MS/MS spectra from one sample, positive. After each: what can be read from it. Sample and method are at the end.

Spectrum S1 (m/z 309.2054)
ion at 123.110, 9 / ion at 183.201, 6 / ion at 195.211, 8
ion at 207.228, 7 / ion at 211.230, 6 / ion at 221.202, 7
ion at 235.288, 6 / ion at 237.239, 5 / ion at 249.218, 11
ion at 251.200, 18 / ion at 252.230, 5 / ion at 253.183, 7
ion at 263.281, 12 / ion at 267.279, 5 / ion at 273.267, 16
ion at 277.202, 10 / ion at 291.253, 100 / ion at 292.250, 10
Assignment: Tentative composition C18H29O4+. This scan alone may not settle the call. Much of the strong signal is not assigned to this ion. RT = 6.8 min

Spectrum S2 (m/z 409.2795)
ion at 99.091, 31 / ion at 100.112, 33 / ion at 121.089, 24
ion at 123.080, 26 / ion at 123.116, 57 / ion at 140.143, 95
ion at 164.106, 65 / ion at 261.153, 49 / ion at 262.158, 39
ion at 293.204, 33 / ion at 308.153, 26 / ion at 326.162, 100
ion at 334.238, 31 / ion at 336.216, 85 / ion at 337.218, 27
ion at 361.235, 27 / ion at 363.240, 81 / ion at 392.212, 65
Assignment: Mass differences fit C2H6O to 363.240. By mass alone: 140.143 C9H18N+, 123.116 C9H15+, 123.080 C8H11O+, 100.112 C6H14N+, 99.091 C5H11N2+. RT = 6.8 min

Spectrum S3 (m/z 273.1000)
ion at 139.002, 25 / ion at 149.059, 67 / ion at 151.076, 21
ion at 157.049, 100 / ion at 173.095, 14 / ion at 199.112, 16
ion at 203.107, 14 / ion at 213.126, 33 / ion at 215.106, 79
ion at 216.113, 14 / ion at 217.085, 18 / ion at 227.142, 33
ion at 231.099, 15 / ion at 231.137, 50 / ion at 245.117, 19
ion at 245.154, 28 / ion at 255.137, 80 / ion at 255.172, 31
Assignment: Probably not a sample metabolite as such: calcium adduct ion, CaC11H21O5+. (p = 0.51). RT = 6.9 min

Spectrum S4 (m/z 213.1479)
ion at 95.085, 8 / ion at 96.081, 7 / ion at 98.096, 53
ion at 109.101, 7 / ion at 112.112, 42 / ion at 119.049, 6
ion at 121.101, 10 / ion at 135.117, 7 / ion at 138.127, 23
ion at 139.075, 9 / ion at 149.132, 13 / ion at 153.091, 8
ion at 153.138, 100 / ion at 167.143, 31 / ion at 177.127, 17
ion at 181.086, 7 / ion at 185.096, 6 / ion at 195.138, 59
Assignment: Ion C12H21O3+, likely [M+H]+ of C12H20O3; structure open. RT = 6.3 min

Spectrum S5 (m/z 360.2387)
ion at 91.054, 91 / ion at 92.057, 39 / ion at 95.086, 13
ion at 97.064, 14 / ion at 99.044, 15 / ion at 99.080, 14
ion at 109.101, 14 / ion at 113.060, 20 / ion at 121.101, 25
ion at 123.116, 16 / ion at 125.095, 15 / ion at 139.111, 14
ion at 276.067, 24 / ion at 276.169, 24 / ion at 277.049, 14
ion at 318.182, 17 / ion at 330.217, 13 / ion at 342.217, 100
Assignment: By mass alone: 139.111 C9H15O+, 123.116 C9H15+, 121.101 C9H13+, 113.060 C6H9O2+, 109.101 C8H13+, 99.080 C6H11O+, 99.044 C5H7O2+, 97.064 C6H9O+, 95.086 C7H11+, 91.054 C7H7+. Possible markers: 91.054 (benzyl or tropylium). RT = 6.7 min

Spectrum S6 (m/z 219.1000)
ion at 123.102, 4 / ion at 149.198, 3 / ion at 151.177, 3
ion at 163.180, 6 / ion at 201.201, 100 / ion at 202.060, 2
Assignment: Ion formula C13H15O3+; adduct and structure open. This scan alone may not settle the call. Much of the strong signal is not assigned to this ion. RT = 6.6 min

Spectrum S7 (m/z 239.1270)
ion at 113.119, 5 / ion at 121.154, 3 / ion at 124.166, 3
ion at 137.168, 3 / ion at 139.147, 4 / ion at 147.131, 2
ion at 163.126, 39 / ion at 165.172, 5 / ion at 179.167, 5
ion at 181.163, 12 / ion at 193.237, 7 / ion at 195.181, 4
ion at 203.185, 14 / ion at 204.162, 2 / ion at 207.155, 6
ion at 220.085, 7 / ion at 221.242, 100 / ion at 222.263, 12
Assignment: Tentative composition C13H19O4+. This ion alone may not settle the call. Much of the strong signal is not assigned to this ion. RT = 6.5 min

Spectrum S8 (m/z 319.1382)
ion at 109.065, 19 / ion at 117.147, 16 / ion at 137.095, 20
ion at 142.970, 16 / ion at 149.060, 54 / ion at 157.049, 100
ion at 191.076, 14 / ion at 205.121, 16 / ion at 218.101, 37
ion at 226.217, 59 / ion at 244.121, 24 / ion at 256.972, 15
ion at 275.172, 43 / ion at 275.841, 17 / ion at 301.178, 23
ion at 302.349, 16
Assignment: Likely Acetyltriethyl citrate, CCOC(=O)CC(CC(=O)OCC)(OC(C)=O)C(=O)OCC (C14H22O8, [M+H]+). RT = 6.8 min

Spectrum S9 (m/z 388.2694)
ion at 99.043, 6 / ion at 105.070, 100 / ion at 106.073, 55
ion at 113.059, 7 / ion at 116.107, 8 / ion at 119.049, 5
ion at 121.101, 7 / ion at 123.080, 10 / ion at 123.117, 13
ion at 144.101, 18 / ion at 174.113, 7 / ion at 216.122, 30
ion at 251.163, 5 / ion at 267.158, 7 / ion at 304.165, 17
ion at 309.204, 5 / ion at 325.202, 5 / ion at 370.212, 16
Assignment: By mass alone: 174.113 C8H16NO3+, 123.117 C9H15+, 123.080 C8H11O+, 121.101 C9H13+, 116.107 C6H14NO+, 113.059 C6H9O2+, 105.070 C8H9+. RT = 7.0 min

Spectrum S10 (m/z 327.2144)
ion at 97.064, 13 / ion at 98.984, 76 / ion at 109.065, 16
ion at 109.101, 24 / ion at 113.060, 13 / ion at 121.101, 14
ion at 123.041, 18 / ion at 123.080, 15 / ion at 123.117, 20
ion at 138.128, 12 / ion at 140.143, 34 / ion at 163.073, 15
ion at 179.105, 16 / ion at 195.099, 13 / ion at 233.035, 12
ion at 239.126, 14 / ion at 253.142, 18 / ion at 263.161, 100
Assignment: By mass alone: 140.143 C9H18N+, 123.117 C9H15+, 121.101 C9H13+, 109.101 C8H13+, 109.065 C7H9O+. RT = 6.3 min

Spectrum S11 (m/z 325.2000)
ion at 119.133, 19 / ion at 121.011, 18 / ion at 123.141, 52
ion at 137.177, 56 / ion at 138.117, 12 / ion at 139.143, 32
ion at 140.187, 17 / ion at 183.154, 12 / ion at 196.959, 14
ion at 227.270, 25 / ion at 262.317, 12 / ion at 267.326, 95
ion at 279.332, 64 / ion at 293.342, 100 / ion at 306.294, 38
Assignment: Ion formula C18H29O5+; adduct and structure open. This scan alone may not settle the call. Much of the strong signal is not assigned to this ion. RT = 6.7 min

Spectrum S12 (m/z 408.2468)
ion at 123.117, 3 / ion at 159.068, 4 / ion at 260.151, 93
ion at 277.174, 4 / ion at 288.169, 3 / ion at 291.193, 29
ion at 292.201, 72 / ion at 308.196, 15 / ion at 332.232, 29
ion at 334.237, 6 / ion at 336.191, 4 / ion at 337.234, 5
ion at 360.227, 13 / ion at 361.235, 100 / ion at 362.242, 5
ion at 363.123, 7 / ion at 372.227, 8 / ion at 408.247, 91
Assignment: Ranked ion formulas (unconfirmed): C21H34N3O5+, score 0.81. The first would be C21H33N3O5 as [M+H]+. Assuming C21H34N3O5+: main product ions: 372.227 C21H30N3O3+, 362.242 C20H32N3O3+, 360.227 C20H30N3O3+, 332.232 C19H30N3O2+, 308.196 C16H26N3O3+, 292.201 C16H26N3O2+, 277.174 C12H25N2O5+. RT = 7.0 min

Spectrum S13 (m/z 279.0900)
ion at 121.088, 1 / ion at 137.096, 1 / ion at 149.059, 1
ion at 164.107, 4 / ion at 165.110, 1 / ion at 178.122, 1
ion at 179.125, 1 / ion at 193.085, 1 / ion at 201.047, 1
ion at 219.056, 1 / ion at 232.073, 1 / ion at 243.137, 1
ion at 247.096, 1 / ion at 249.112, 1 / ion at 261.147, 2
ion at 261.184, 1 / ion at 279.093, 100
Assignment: Probably not a sample metabolite as such: calcium adduct ion, CaC10H22NO3Cl+. (p = 0.51). RT = 7.0 min

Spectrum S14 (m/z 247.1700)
ion at 135.080, 7 C9H11O+ / ion at 137.096, 5 C9H13O+ / ion at 149.059, 20 C9H9O2+ loss of C7H14
ion at 149.096, 5 C10H13O+ loss of C6H10O / ion at 173.096, 8 C12H13O+ loss of C4H10O / ion at 173.132, 3 C13H17+ loss of C3H6O2
ion at 177.090, 3 C11H13O2+ loss of C5H10 / ion at 187.111, 3 C13H15O+ loss of C3H8O / ion at 189.090, 2 C12H13O2+ loss of C4H10
ion at 189.127, 4 C13H17O+ loss of C3H6O / ion at 191.106, 5 C12H15O2+ loss of C4H8 / ion at 201.127, 6 C14H17O+ loss of C2H6O
ion at 205.158, 7 C14H21O+ loss of C2H2O / ion at 215.070, 2 / ion at 219.137, 5 C14H19O2+ loss of C2H4
ion at 229.122, 5 / ion at 229.158, 11 C16H21O+ loss of H2O / ion at 247.168, 100 C16H23O2+ precursor
Assignment: Ion C16H23O2+, likely [M+H]+ of C16H22O2; structure open. (p = 0.76). RT = 6.6 min

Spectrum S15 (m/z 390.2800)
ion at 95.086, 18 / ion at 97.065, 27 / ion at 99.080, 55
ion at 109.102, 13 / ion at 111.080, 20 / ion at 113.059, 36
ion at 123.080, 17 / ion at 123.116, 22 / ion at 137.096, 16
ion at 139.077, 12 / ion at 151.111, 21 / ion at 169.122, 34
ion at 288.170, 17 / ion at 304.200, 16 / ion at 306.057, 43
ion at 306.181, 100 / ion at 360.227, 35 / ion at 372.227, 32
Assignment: By mass alone: 137.096 C9H13O+, 123.116 C9H15+, 99.080 C6H11O+, 97.065 C6H9O+, 95.086 C7H11+. RT = 6.7 min

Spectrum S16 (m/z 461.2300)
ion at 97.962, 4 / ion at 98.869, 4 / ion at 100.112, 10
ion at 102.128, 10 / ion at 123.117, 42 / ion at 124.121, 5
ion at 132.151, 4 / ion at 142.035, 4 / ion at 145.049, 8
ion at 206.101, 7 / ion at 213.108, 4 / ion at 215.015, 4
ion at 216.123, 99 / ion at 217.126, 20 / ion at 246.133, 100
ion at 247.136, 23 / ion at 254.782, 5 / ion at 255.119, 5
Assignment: By mass alone: 123.117 C9H15+, 102.128 C6H16N+, 100.112 C6H14N+. RT = 6.8 min

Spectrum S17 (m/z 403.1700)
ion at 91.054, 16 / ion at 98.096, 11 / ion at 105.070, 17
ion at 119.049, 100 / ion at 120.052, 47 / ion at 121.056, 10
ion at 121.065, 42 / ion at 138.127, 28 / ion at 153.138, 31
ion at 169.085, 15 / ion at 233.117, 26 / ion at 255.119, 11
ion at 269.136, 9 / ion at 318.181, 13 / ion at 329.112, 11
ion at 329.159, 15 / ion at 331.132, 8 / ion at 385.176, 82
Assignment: By mass alone: 153.138 C9H17N2+, 138.127 C9H16N+, 121.065 C8H9O+, 105.070 C8H9+, 98.096 C6H12N+, 91.054 C7H7+. Possible markers: 91.054 (benzyl or tropylium). RT = 6.7 min

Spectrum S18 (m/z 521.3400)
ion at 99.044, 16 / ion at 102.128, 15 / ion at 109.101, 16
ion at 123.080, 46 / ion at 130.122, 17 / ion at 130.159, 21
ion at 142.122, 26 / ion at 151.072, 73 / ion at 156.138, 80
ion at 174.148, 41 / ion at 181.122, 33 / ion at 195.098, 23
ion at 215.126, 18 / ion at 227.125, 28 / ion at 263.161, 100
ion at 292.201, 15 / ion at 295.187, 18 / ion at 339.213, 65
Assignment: By mass alone: 156.138 C9H18NO+, 130.159 C8H20N+, 130.122 C7H16NO+, 109.101 C8H13+, 102.128 C6H16N+, 99.044 C5H7O2+. RT = 6.5 min

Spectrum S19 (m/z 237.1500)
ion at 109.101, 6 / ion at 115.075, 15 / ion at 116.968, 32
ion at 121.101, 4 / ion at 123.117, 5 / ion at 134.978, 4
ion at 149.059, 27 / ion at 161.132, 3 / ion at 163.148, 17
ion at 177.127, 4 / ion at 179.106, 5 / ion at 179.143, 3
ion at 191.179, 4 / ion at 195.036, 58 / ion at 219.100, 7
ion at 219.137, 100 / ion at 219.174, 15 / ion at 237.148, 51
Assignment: By mass alone: 163.148 C12H19+, 115.075 C6H11O2+, 109.101 C8H13+. RT = 6.5 min

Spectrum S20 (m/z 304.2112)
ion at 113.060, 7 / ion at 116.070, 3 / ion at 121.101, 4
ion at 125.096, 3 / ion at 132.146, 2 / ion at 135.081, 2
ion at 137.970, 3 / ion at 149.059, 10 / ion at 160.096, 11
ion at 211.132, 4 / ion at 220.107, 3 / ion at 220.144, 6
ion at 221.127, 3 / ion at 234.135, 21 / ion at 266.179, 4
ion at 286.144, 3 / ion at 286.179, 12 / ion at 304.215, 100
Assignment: By mass alone: 125.096 C8H13O+, 116.070 C5H10NO2+, 113.060 C6H9O2+. RT = 6.9 min

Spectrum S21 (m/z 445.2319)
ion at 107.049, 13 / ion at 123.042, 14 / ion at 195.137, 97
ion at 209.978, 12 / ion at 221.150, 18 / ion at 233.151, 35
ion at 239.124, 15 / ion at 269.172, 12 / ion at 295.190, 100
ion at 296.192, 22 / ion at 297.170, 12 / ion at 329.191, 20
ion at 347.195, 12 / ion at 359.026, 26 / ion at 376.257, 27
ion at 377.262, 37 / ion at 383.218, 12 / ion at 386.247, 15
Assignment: By mass alone: 107.049 C7H7O+. RT = 7.0 min

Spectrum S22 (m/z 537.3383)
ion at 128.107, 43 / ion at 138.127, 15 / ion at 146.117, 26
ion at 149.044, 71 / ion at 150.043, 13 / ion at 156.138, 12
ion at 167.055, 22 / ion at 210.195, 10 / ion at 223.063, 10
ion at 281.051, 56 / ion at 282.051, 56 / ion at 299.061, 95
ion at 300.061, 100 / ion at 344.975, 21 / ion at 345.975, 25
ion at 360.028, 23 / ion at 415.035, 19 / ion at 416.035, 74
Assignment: By mass alone: 156.138 C9H18NO+, 146.117 C7H16NO2+, 138.127 C9H16N+, 128.107 C7H14NO+. RT = 6.7 min

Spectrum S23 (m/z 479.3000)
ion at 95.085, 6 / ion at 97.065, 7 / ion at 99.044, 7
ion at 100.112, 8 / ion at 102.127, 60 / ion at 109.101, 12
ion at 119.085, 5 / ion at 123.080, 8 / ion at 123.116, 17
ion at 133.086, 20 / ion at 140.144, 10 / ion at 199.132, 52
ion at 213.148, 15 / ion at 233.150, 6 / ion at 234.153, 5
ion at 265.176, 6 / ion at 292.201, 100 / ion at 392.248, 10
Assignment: By mass alone: 140.144 C9H18N+, 133.086 C6H13O3+, 123.116 C9H15+, 123.080 C8H11O+, 109.101 C8H13+, 102.127 C6H16N+, 100.112 C6H14N+, 99.044 C5H7O2+, 97.065 C6H9O+, 95.085 C7H11+. Possible markers: 133.086 (polyethylene glycol unit). RT = 6.4 min

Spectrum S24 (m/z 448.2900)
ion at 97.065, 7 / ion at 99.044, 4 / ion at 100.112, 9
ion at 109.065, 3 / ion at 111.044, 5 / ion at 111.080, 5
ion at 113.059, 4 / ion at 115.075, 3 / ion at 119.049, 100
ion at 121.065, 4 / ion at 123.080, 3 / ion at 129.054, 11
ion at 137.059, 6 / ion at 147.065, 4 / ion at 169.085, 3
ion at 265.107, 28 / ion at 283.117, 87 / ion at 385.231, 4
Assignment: By mass alone: 129.054 C6H9O3+, 111.080 C7H11O+, 100.112 C6H14N+, 97.065 C6H9O+. RT = 6.7 min

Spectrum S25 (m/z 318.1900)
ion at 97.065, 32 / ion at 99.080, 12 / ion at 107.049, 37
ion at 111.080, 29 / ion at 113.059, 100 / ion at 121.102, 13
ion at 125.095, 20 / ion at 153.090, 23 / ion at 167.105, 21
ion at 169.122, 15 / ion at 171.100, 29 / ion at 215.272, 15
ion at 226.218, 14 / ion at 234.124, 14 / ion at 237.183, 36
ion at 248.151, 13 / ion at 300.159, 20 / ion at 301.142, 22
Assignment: By mass alone: 169.122 C10H17O2+, 113.059 C6H9O2+, 111.080 C7H11O+, 107.049 C7H7O+, 97.065 C6H9O+. RT = 6.9 min

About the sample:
Sample origin: Homo sapiens
MS platform: LTQ Orbitrap Velos
Preparation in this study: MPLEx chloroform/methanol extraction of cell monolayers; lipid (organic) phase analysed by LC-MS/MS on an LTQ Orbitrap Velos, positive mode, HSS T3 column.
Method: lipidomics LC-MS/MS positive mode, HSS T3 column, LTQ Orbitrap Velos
Treatment: icMERS-CoV infection
Material: primary human airway epithelial cells
Time: 36 h
Dataset: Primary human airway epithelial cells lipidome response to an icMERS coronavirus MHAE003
